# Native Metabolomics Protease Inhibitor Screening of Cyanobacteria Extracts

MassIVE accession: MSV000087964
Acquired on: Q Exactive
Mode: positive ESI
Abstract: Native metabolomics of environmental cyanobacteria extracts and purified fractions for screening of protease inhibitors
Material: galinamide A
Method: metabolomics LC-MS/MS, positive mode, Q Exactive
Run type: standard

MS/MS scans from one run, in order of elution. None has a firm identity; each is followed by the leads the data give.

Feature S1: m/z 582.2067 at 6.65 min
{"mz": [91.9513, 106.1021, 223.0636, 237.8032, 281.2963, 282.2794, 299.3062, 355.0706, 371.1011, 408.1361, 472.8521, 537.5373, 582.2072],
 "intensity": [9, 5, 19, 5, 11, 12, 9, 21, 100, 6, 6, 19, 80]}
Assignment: Reads as siloxane background ion. A better scan would help confirm this. Estimated probability 0.93.

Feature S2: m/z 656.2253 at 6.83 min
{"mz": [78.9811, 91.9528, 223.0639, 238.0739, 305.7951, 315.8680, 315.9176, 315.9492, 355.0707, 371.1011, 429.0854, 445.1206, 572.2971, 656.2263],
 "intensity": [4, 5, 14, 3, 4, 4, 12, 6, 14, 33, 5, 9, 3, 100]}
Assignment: Reads as siloxane background ion. A better scan would help confirm this. Estimated probability 0.89.

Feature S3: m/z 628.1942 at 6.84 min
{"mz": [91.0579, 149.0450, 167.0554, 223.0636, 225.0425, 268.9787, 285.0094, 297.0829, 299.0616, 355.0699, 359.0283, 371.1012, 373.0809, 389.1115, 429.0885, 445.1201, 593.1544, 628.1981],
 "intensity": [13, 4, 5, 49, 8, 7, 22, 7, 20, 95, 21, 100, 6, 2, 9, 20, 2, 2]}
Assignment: Reads as siloxane background ion. Estimated probability 0.95.
